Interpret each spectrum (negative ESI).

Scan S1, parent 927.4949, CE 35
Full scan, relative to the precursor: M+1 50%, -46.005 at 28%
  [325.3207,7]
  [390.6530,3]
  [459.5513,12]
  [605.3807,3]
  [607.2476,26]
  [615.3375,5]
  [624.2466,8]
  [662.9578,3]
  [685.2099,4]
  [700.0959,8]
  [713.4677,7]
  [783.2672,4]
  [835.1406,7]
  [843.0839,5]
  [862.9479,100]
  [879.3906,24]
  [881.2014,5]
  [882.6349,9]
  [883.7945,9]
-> Tentative composition C47H75O18-. Some main peaks are unassigned, so the spectrum may be mixed. RT 93.0 min.

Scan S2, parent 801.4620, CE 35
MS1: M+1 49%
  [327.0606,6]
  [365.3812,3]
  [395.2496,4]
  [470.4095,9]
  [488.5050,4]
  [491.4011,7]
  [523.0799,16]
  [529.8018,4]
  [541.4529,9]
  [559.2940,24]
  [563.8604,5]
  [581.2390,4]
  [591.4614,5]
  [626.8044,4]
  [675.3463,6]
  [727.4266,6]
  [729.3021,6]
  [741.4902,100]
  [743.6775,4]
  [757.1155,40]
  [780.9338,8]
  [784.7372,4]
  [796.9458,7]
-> Tentative composition C41H69O15-. This scan alone may not settle the call. Some main peaks are unassigned, so the spectrum may be mixed. RT 93.0 min.

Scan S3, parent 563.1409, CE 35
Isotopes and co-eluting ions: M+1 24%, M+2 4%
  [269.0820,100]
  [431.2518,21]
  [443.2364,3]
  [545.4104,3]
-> Tentative composition C26H27O14-. Confidence 0.66. RT 93.1 min.
Peaks:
269.0820: C16H13O4-

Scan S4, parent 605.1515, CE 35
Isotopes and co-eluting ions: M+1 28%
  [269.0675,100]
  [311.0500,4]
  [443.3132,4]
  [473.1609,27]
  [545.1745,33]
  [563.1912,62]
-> Tentative composition C28H29O15-. This scan alone may not settle the call. Some main peaks are unassigned, so the spectrum may be mixed. RT 93.2 min.

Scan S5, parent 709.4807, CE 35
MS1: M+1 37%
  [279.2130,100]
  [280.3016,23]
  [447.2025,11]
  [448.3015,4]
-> Tentatively CCCCCC=CCC=CCCCCCCCC(=O)OCC(COP(=O)(O)OC)OC(=O)CCCCCCCC=CCC=CCCCCC or a related isomer (C40H71O8P, [M-H]-). This scan alone may not settle the call. Confidence 0.69. RT 93.5 min.
Peaks:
279.2130: C21H27-
Chance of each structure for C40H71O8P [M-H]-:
CCCCC=CCC=CCCCCCCCC(=O)OCC(COP(=O)(O)OCC)OC(=O)CCCCCCCC=CCC=CCCCCC (7%)
CCCCCC=CCC=CCCCCCCCC(=O)OCC(COP(=O)(O)OC)OC(=O)CCCCCCCC=CCC=CCCCCC (4%)
something else (89%)

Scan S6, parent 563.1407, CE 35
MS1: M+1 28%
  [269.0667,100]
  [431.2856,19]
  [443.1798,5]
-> Tentative composition C26H27O14-. This scan alone may not settle the call. Confidence 0.70. RT 93.7 min.
Peaks:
269.0667: C12H13O7-

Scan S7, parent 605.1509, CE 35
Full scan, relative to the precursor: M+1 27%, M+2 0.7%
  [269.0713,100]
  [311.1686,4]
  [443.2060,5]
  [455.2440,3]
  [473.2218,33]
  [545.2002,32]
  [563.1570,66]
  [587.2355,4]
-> Tentative composition C28H29O15-. This scan alone may not settle the call. Some main peaks are unassigned, so the spectrum may be mixed. RT 93.7 min.

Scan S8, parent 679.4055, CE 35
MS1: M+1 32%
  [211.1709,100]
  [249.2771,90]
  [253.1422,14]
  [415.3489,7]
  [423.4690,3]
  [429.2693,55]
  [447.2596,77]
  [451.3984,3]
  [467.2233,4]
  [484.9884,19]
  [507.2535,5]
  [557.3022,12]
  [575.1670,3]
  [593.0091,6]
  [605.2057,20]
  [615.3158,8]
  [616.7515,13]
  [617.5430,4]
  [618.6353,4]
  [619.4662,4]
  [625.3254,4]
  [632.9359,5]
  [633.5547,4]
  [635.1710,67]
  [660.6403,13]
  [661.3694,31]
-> Tentative composition C37H59O11-. RT 93.9 min.

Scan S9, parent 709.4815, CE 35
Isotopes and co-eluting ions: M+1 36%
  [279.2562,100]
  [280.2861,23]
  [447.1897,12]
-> Tentative composition C40H70O8P-. This scan alone may not settle the call. Some main peaks are unassigned, so the spectrum may be mixed. RT 94.1 min.

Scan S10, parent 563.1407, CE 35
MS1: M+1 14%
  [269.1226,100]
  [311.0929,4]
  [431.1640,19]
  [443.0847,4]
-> Composition C26H27O14-; not identified further. This scan alone may not settle the call. RT 94.3 min.

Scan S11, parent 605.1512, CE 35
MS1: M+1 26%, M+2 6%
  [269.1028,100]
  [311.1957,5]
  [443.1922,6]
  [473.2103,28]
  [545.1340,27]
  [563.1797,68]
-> Tentative composition C28H29O15-. This scan alone may not settle the call. RT 94.3 min.

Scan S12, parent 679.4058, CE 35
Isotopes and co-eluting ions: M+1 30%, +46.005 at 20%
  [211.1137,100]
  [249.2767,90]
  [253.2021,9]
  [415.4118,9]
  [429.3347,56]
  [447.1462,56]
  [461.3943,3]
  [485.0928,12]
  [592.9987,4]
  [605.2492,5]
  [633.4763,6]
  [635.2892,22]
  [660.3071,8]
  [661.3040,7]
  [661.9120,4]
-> Tentative composition C37H59O11-. Another ion of the same compound would help confirm this. Some main peaks are unassigned, so the spectrum may be mixed. RT 94.5 min.

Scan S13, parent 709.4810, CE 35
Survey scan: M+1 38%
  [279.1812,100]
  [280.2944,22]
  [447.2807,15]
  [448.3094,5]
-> Tentative composition C40H70O8P-. This scan alone may not settle the call. RT 94.6 min.

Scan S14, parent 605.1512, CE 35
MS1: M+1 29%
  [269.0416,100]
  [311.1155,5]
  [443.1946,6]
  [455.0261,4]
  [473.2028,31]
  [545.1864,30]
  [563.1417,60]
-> Tentative composition C28H29O15-. This scan alone may not settle the call. RT 94.9 min.

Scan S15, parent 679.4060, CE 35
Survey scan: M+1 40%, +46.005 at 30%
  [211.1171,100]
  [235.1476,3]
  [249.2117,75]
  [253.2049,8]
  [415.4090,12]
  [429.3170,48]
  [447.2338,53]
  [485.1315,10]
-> Tentative composition C37H59O11-. Another ion of the same compound would help confirm this. Some main peaks are unassigned, so the spectrum may be mixed. RT 95.1 min.

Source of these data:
Listed for the study as a whole: Petroselinum crispum, blank sample
MS platform: LTQ-FT (Thermo Fisher Scientific)
This injection: organism: Petroselinum crispum; cultivar: Paramount; treatment: greenhouse grown, 15N labeled; tissue: shoot
Dataset: LC-MS analysis of parsley
Repository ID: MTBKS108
